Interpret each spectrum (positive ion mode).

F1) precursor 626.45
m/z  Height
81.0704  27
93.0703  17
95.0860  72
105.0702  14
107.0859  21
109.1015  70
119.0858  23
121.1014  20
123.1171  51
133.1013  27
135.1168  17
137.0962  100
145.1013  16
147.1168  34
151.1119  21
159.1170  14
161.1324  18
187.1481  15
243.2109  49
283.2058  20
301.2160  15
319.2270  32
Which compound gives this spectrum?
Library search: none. No confident formula. Low-mass fragments fit 161.1324 C12H17+, 159.1170 C12H15+, 151.1119 C10H15O+, 145.1013 C11H13+, 137.0962 C9H13O+, 119.0858 C9H11+, 109.1015 C8H13+, 107.0859 C8H11+, 105.0702 C8H9+, 95.0860 C7H11+, 93.0703 C7H9+, 81.0704 C6H9+. Retention time: 382 s.

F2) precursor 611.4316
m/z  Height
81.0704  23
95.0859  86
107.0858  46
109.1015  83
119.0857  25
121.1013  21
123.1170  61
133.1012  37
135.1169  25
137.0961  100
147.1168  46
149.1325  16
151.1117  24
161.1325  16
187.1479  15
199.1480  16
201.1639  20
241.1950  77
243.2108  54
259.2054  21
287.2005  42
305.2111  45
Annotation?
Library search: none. No confident formula. Low-mass fragments fit 161.1325 C12H17+, 151.1117 C10H15O+, 149.1325 C11H17+, 137.0961 C9H13O+, 119.0857 C9H11+, 109.1015 C8H13+, 107.0858 C8H11+, 95.0859 C7H11+, 81.0704 C6H9+. Retention time: 381 s.

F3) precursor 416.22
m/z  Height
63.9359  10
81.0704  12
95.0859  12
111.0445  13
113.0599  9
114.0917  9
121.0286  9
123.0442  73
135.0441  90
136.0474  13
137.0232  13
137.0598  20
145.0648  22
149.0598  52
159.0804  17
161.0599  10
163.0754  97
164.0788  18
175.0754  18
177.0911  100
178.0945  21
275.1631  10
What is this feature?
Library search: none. No confident formula. Low-mass fragments fit 123.0442 C7H7O2+, 114.0917 C6H12NO+, 113.0599 C6H9O2+, 111.0445 C6H7O2+, 95.0859 C7H11+, 81.0704 C6H9+. Retention time: 397 s.

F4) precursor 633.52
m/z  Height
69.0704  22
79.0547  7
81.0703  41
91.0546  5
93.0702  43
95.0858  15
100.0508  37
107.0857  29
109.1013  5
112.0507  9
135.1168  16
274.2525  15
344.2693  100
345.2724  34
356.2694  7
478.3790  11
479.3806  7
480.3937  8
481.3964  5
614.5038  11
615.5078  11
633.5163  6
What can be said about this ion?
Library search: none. No confident formula. Low-mass fragments fit 112.0507 C4H6N3O+, 109.1013 C8H13+, 107.0857 C8H11+, 100.0508 C3H6N3O+, 95.0858 C7H11+, 93.0702 C7H9+, 91.0546 C7H7+, 81.0703 C6H9+, 79.0547 C6H7+, 69.0704 C5H9+. Retention time: 402 s.

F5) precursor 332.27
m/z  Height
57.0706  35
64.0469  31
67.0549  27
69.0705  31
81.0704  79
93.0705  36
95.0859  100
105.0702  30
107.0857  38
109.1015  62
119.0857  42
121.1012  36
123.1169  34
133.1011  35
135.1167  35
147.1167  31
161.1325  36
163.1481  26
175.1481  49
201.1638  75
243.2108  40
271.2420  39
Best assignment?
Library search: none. No confident formula. Low-mass fragments fit 163.1481 C12H19+, 161.1325 C12H17+, 119.0857 C9H11+, 109.1015 C8H13+, 107.0857 C8H11+, 105.0702 C8H9+, 95.0859 C7H11+, 93.0705 C7H9+, 81.0704 C6H9+, 69.0705 C5H9+, 67.0549 C5H7+. Retention time: 391 s.

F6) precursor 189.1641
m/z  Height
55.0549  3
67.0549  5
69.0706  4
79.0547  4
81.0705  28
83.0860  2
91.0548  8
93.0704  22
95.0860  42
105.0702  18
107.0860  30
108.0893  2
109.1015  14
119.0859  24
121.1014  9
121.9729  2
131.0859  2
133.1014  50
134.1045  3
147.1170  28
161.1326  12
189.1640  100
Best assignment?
Possibly a dimer of the ion at 95.0860. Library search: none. No confident formula. Low-mass fragments fit 161.1326 C12H17+, 119.0859 C9H11+, 109.1015 C8H13+, 107.0860 C8H11+, 105.0702 C8H9+, 95.0860 C7H11+, 93.0704 C7H9+, 91.0548 C7H7+, 81.0705 C6H9+, 79.0547 C6H7+, 69.0706 C5H9+, 67.0549 C5H7+, 55.0549 C4H7+. Commonly read as 91.0548 (benzyl or tropylium), though other structures fit. Retention time: 389 s.

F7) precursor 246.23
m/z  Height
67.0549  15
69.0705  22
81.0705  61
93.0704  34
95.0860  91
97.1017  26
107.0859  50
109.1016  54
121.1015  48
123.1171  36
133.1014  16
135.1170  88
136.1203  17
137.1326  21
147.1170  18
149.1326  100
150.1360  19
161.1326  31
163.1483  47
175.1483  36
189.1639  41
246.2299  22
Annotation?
Composition C18H29+; not identified further. The selected precursor is its M+1 isotope peak. Retention time: 389 s.

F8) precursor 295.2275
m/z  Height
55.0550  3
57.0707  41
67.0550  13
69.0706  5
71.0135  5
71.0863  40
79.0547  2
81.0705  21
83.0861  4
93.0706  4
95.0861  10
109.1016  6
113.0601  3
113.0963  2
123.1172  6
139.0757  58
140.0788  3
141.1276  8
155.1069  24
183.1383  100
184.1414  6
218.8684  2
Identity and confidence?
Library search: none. No confident formula. Low-mass fragments fit 155.1069 C9H15O2+, 141.1276 C9H17O+, 139.0757 C8H11O2+, 109.1016 C8H13+, 95.0861 C7H11+, 81.0705 C6H9+. Retention time: 400 s.

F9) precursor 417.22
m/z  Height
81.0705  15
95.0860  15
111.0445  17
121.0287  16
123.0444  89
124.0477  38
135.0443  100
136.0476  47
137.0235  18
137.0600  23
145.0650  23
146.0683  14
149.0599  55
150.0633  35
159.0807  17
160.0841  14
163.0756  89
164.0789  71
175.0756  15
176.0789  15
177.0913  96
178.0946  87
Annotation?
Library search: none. No confident formula. Low-mass fragments fit 137.0600 C8H9O2+, 123.0444 C7H7O2+, 111.0445 C6H7O2+, 95.0860 C7H11+, 81.0705 C6H9+. Retention time: 396 s.

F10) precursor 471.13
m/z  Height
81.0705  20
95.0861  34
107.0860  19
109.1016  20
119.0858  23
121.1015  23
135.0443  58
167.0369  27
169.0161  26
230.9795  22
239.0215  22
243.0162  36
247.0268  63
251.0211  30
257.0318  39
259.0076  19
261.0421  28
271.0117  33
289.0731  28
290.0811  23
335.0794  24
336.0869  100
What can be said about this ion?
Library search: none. No confident formula. Low-mass fragments fit 119.0858 C9H11+, 109.1016 C8H13+, 107.0860 C8H11+, 95.0861 C7H11+, 81.0705 C6H9+. Retention time: 394 s.

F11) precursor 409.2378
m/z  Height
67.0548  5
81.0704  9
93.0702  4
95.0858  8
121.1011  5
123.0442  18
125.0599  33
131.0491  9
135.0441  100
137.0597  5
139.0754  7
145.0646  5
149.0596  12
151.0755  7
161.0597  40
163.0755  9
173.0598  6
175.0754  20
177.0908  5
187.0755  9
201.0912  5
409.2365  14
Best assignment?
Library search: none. No confident formula. Low-mass fragments fit 125.0599 C7H9O2+, 123.0442 C7H7O2+, 95.0858 C7H11+, 81.0704 C6H9+. Retention time: 392 s.

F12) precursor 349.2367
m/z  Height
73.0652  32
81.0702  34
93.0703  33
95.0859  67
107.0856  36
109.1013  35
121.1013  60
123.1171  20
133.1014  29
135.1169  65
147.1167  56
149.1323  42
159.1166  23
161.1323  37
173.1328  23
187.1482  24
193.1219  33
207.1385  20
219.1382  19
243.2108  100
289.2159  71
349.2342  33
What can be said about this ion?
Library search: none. No confident formula. Low-mass fragments fit 173.1328 C13H17+, 161.1323 C12H17+, 159.1166 C12H15+, 149.1323 C11H17+, 109.1013 C8H13+, 107.0856 C8H11+, 95.0859 C7H11+, 93.0703 C7H9+, 81.0702 C6H9+, 73.0652 C4H9O+. Retention time: 355 s.

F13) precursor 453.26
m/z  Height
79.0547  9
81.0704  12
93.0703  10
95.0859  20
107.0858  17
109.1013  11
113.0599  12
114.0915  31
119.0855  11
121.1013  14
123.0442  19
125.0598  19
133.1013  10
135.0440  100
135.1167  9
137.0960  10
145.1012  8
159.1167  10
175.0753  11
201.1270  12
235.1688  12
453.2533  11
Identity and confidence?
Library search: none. No confident formula. Low-mass fragments fit 159.1167 C12H15+, 145.1012 C11H13+, 137.0960 C9H13O+, 125.0598 C7H9O2+, 123.0442 C7H7O2+, 119.0855 C9H11+, 114.0915 C6H12NO+, 113.0599 C6H9O2+, 109.1013 C8H13+, 107.0858 C8H11+, 95.0859 C7H11+, 93.0703 C7H9+, 81.0704 C6H9+, 79.0547 C6H7+. Retention time: 353 s.

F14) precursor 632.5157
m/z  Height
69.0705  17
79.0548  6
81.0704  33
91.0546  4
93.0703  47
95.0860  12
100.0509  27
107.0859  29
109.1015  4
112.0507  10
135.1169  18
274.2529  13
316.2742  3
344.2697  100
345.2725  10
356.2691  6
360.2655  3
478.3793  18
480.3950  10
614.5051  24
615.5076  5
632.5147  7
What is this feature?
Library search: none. No confident formula. Low-mass fragments fit 112.0507 C4H6N3O+, 107.0859 C8H11+, 100.0509 C3H6N3O+, 95.0860 C7H11+, 93.0703 C7H9+, 81.0704 C6H9+, 79.0548 C6H7+, 69.0705 C5H9+. Retention time: 402 s.

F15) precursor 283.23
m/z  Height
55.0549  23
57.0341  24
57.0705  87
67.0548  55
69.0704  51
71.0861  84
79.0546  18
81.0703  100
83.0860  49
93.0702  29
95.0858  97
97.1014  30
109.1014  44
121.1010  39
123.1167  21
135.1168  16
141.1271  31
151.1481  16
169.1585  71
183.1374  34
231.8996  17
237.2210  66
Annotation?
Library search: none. No confident formula. Low-mass fragments fit 83.0860 C6H11+, 81.0703 C6H9+, 79.0546 C6H7+, 71.0861 C5H11+, 69.0704 C5H9+, 67.0548 C5H7+, 57.0705 C4H9+, 57.0341 C3H5O+, 55.0549 C4H7+. Retention time: 359 s.

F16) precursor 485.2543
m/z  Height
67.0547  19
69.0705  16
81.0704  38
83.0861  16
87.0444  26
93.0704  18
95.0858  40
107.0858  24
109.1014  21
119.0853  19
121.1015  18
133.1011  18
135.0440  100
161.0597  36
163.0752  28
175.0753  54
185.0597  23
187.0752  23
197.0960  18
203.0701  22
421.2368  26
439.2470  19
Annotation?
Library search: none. No confident formula. Low-mass fragments fit 119.0853 C9H11+, 109.1014 C8H13+, 107.0858 C8H11+, 95.0858 C7H11+, 93.0704 C7H9+, 87.0444 C4H7O2+, 83.0861 C6H11+, 81.0704 C6H9+, 69.0705 C5H9+, 67.0547 C5H7+. Retention time: 385 s.

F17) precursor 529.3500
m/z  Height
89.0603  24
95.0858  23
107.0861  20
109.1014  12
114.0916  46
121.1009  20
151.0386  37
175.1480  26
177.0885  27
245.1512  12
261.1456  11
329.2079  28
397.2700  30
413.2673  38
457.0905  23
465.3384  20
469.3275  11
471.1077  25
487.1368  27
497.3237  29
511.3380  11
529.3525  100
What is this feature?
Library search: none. No confident formula. Low-mass fragments fit 114.0916 C6H12NO+, 109.1014 C8H13+, 107.0861 C8H11+, 95.0858 C7H11+, 89.0603 C4H9O2+. Commonly read as 89.0603 (polyethylene glycol unit), though other structures fit. Retention time: 346 s.

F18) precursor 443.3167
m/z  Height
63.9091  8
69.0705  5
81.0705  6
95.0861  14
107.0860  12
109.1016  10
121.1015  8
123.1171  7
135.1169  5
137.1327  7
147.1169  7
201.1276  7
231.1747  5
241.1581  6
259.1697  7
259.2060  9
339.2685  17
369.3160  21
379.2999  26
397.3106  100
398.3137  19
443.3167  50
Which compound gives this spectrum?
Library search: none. No confident formula. Low-mass fragments fit 137.1327 C10H17+, 109.1016 C8H13+, 107.0860 C8H11+, 95.0861 C7H11+, 81.0705 C6H9+, 69.0705 C5H9+. Retention time: 378 s.

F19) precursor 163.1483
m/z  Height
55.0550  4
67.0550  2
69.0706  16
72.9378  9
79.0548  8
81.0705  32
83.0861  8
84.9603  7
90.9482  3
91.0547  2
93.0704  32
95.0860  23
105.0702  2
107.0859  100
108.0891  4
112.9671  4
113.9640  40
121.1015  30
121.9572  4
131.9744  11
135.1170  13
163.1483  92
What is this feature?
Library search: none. No confident formula. Low-mass fragments fit 107.0859 C8H11+, 95.0860 C7H11+, 93.0704 C7H9+, 83.0861 C6H11+, 81.0705 C6H9+, 79.0548 C6H7+, 69.0706 C5H9+. Retention time: 389 s.

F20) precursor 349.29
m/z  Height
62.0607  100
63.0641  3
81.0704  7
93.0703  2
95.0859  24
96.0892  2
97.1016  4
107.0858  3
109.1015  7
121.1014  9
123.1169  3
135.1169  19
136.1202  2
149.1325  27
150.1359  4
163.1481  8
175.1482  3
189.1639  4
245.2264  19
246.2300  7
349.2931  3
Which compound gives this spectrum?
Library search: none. No confident formula. Low-mass fragments fit 163.1481 C12H19+, 149.1325 C11H17+, 109.1015 C8H13+, 95.0859 C7H11+, 81.0704 C6H9+, 62.0607 C2H8NO+. Retention time: 359 s.

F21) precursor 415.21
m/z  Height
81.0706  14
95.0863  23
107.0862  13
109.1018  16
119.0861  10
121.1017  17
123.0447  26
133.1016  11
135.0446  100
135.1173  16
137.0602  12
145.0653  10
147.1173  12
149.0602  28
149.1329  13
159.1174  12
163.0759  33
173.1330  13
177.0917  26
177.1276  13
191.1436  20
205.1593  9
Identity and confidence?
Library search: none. No confident formula. Low-mass fragments fit 173.1330 C13H17+, 159.1174 C12H15+, 149.1329 C11H17+, 137.0602 C8H9O2+, 123.0447 C7H7O2+, 119.0861 C9H11+, 109.1018 C8H13+, 107.0862 C8H11+. Retention time: 400 s.

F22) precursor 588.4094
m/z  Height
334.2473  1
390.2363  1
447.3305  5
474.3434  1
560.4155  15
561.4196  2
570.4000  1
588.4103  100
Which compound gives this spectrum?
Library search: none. No confident formula. Retention time: 343 s.

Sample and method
Sample origin: Euphorbiaceae
Acquired on: Q-Exactive Plus
Preparation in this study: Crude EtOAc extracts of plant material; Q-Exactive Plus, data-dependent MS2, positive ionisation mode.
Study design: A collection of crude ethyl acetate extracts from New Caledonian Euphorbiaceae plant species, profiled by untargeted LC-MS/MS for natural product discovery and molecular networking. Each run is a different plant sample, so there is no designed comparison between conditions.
Setting: New Caledonia
Method: Q-Exactive Plus, ddMS2, positive mode
Extract: ethyl acetate
Material: plant crude extract
Data set: New Caledonian Euphorbiaceae part1
